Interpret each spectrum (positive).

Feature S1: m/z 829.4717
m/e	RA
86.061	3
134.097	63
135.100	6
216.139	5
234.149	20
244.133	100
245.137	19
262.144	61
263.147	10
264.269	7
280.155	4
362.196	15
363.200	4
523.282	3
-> Best ion formula, uncertain: C41H74KO14+. Another ion of the same compound would help confirm this. Much of the strong signal is not assigned to this ion. Observed at 16.3 min.

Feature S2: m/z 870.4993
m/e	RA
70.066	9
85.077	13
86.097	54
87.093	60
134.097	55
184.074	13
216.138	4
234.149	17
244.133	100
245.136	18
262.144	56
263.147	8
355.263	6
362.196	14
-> Low-mass fragments fit 134.097 C9H12N+, 87.093 C4H11N2+, 86.097 C5H12N+, 85.077 C4H9N2+. Observed at 16.3 min.

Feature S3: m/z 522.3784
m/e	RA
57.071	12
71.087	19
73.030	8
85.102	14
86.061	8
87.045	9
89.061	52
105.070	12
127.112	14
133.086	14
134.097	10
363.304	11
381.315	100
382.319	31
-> Main product ions: 381.315 C27H41O+, 127.112 C8H15O+, 105.070 C8H9+, 85.102 C6H13+, 71.087 C5H11+, 57.071 C4H9+. Ion C30H52NO6+, likely [M+NH4]+ of C30H48O6; structure open. Observed at 16.4 min.

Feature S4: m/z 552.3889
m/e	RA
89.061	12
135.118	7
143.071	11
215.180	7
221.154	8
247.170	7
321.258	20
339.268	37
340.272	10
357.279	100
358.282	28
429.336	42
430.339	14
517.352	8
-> Fragments: 517.352 C31H49O6+, 429.336 C28H45O3+, 357.279 C24H37O2+. Ion C31H54NO7+, likely [M+NH4]+ of C31H50O7; structure open. Observed at 16.4 min.
Ranked candidates for C31H50O7 [M+NH4]+: CC(CCC(=O)O)C1CCC2C3C(O)CC4CC(OC(=O)CCCCCC(=O)O)CCC4(C)C3CCC12C (in silico) 9%; CC(=O)OCCCC(C=O)OC(=O)CCC(C)C1CCC2C3CCC4CC(O)CCC4(C)C3CC(O)C12C 4%; other 87%

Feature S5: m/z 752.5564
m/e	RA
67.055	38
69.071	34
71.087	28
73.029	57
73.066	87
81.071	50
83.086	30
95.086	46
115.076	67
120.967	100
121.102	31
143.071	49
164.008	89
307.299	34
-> Composition C41H80NNaO7P+; not identified further. Observed at 16.4 min.

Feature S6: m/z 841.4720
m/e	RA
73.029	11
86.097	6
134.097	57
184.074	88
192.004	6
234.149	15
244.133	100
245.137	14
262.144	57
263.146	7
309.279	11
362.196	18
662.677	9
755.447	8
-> Low-mass fragments fit 134.097 C9H12N+, 86.097 C5H12N+. Observed at 16.4 min.

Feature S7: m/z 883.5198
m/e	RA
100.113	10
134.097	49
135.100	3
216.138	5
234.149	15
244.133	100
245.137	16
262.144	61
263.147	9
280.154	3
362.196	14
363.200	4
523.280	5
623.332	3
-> Low-mass fragments fit 134.097 C9H12N+, 100.113 C6H14N+. Observed at 16.4 min.

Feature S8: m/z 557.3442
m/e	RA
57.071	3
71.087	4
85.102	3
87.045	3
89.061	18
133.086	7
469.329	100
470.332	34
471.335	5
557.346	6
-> Best ion formula, uncertain: C31H50NaO7+. Another ion of the same compound would help confirm this. Observed at 16.5 min.

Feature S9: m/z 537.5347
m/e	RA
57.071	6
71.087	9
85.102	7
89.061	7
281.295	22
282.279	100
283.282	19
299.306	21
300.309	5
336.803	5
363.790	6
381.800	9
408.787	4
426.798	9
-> Peaks explained: 299.306 C18H39N2O+, 281.295 C18H37N2+, 85.102 C6H13+, 71.087 C5H11+, 57.071 C4H9+. Composition C34H69N2O2+; not identified further. Observed at 16.5 min.

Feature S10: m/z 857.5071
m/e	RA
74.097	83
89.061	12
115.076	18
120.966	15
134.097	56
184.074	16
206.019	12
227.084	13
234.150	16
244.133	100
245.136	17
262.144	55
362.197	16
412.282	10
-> Low-mass fragments fit 134.097 C9H12N+, 115.076 C6H11O2+, 89.061 C4H9O2+. Observed at 16.5 min.

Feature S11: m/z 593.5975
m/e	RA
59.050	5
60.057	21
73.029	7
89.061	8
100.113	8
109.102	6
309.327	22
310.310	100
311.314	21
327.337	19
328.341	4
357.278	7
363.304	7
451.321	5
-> Fragments: 327.337 C20H43N2O+, 309.327 C20H41N2+, 100.113 C6H14N+, 73.029 C3H5O2+. Ion C38H77N2O2+, likely [M+H]+ of C38H76N2O2; structure open. Observed at 16.6 min.

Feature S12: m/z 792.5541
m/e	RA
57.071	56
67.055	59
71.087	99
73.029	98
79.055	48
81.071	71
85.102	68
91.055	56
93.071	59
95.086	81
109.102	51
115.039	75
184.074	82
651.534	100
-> Composition C45H79NO8P+; not identified further. Class: Glycerophospholipids. Observed at 16.6 min.

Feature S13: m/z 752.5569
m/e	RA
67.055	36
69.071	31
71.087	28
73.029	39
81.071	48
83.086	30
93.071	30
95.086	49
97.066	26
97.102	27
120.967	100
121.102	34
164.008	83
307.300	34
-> Best ion formula, uncertain: C41H80NNaO7P+. A better scan would help confirm this. Observed at 16.6 min.

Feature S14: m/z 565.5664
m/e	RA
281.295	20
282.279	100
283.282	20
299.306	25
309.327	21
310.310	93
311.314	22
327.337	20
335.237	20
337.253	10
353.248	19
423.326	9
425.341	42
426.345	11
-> Fragment formulas: 327.337 C20H43N2O+, 310.310 C20H40NO+, 309.327 C20H41N2+, 299.306 C18H39N2O+, 282.279 C18H36NO+, 281.295 C18H37N2+. Ion C36H73N2O2+, likely [M+H]+ of C36H72N2O2; structure open. Observed at 16.6 min.
Ranked candidates for C36H72N2O2 [M+H]+: N-[2-(hexadecanoylamino)ethyl]octadecanamide, CCCCCCCCCCCCCCCCCC(=O)NCCNC(=O)CCCCCCCCCCCCCCC 29%; N-[4-(hexadecanoylamino)butyl]hexadecanamide, CCCCCCCCCCCCCCCC(=O)NCCCCNC(=O)CCCCCCCCCCCCCCC 15%; N-[3-(hexadecanoylamino)butyl]hexadecanamide, CCCCCCCCCCCCCCCC(=O)NCCC(C)NC(=O)CCCCCCCCCCCCCCC 3%; other 53%

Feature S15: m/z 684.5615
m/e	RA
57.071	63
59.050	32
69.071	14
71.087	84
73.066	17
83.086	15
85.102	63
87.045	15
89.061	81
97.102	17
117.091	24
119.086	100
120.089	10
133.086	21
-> Fragment formulas: 119.086 C9H11+, 71.087 C5H11+. Ion C36H78NO10+, likely [M+NH4]+ of C36H74O10; structure open. Observed at 16.6 min.
Ranked candidates for C36H74O10 [M+NH4]+: CCCCCCCCCCCCOCC(C)OCC(C)OCC(C)OCC(C)OCC(C)OCC(C)OCCOCCOCCO 23%; CCCCCCCCCCCCCCCCCCOCCOCCOCCOCCOCCOCCOCCOCCOCCO 6%; CCCCCCCCCCCCCCOCC(C)OCC(C)OCC(C)OCC(C)OCCOCCOCCOCCOCCO 4%; other 67%

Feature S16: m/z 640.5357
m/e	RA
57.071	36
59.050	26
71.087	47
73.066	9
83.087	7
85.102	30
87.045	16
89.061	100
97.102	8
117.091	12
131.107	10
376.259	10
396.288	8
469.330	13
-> Main product ions: 117.091 C6H13O2+, 87.045 C4H7O2+, 85.102 C6H13+, 71.087 C5H11+, 59.050 C3H7O+, 57.071 C4H9+. [M+NH4]+ of C34H70O9; a weak lead is CCCCCCCCCCCCCCCCCCOCCOCCOCCOCCOCCOCCOCCOCCO or something close to it. Observed at 16.6 min.
Ranked candidates for C34H70O9 [M+NH4]+: CCCCCCCCCCCCCCCCCCOCCOCCOCCOCCOCCOCCOCCOCCO 59%; other 41%

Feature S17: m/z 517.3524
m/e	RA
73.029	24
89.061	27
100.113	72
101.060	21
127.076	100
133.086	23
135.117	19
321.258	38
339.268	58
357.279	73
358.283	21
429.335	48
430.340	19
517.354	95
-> Best ion formula, uncertain: C31H49O6+. May be an in-source fragment. Observed at 16.6 min.

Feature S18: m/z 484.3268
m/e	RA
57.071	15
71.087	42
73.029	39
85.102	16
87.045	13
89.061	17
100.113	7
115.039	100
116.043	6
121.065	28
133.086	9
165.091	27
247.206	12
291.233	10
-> Main product ions: 115.039 C5H7O3+, 73.029 C3H5O2+, 71.087 C5H11+. Ion C26H46NO7+, likely [M+NH4]+ of C26H42O7; structure open. Observed at 16.6 min.

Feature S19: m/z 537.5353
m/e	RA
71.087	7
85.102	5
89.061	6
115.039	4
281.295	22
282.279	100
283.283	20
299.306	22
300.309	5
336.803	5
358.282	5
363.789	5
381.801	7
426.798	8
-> Composition C34H69N2O2+; not identified further. Observed at 16.6 min.

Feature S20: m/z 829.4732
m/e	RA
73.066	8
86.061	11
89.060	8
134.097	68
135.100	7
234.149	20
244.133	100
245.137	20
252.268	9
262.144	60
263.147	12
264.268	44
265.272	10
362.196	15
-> Low-mass fragments fit 134.097 C9H12N+, 89.060 C4H9O2+, 86.061 C4H8NO+, 73.066 C4H9O+. Observed at 16.7 min.

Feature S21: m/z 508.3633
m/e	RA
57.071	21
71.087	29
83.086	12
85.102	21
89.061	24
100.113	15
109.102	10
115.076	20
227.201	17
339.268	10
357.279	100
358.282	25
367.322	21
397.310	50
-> Best ion formula, uncertain: C29H50NO6+. Observed at 16.7 min.

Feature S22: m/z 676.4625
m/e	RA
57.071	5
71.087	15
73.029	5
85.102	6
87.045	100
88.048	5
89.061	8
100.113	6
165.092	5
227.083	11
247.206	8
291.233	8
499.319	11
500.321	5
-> Tentatively CCCCCCCCCc1ccc(OCCOCCOCCOCCOCCOCCOCCOCCOCCOC(C)=O)cc1 (C35H62O11, [M+NH4]+). Observed at 16.7 min.
Ranked candidates for C35H62O11 [M+NH4]+: CCCCCCCCCc1ccc(OCCOCCOCCOCCOCCOCCOCCOCCOCCOC(C)=O)cc1 59%; other 41%

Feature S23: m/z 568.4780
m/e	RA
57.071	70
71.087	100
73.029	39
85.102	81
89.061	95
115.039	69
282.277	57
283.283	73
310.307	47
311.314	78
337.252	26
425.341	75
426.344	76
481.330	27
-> Fragment formulas: 115.039 C5H7O3+, 85.102 C6H13+, 73.029 C3H5O2+, 71.087 C5H11+, 57.071 C4H9+. Best ion formula, uncertain: C30H66NO8+. Observed at 16.7 min.

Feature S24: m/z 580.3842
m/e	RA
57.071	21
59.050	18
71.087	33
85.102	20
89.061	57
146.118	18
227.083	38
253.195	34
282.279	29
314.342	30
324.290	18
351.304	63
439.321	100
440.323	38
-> Fragment formulas: 439.321 C29H43O3+, 351.304 C26H39+, 314.342 C20H44NO+, 282.279 C18H36NO+, 253.195 C19H25+, 71.087 C5H11+. Best ion formula, uncertain: C32H54NO8+. Observed at 16.7 min.

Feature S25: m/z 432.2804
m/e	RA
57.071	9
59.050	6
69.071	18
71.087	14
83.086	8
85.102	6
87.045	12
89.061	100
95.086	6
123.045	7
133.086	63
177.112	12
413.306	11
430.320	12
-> Likely Nonaethylene glycol, OCCOCCOCCOCCOCCOCCOCCOCCOCCO (C18H38O10, [M+NH4]+). Observed at 16.7 min.
Ranked candidates for C18H38O10 [M+NH4]+: Nonaethylene glycol, OCCOCCOCCOCCOCCOCCOCCOCCOCCO 82%; other 18%

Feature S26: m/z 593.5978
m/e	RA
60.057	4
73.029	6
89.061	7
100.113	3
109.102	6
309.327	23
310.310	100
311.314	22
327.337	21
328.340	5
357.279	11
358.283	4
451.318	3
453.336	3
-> Peaks explained: 327.337 C20H43N2O+, 309.327 C20H41N2+, 109.102 C8H13+, 73.029 C3H5O2+. Composition C38H77N2O2+; not identified further. Observed at 16.7 min.

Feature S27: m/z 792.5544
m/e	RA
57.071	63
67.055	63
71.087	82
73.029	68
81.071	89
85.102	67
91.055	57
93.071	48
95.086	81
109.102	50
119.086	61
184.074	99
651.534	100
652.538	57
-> Fragments: 184.074 C5H15NO4P+, 81.071 C6H9+. Composition C45H79NO8P+; not identified further. Observed at 16.8 min.

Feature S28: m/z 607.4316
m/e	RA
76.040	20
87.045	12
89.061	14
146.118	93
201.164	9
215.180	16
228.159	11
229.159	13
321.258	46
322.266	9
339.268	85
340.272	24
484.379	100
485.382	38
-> Main product ions: 484.379 C31H50NO3+, 339.268 C24H35O+, 321.258 C24H33+, 146.118 C7H16NO2+. Ion C34H59N2O7+, likely [M+NH4]+ of C34H55NO7; structure open. Observed at 16.8 min.

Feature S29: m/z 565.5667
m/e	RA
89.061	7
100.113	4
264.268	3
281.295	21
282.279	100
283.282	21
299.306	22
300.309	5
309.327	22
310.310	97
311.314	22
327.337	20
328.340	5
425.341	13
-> Fragments: 327.337 C20H43N2O+, 309.327 C20H41N2+, 299.306 C18H39N2O+, 281.295 C18H37N2+. Composition C36H73N2O2+; not identified further. Observed at 16.8 min.

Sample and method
Organism or sample type: Fusarium fujikuroi
Mass spectrometer: Q Exactive
Study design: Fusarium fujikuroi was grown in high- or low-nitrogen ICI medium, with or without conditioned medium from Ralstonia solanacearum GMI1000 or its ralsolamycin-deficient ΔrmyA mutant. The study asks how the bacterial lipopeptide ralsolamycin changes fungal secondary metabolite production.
Sample metadata: medium: high-nitrogen ICI medium (60 mM NH4NO3); material: culture extract; treatment: conditioned medium of R. solanacearum GMI1000 (ralsolamycin producer)
Project: Fusarium
MassIVE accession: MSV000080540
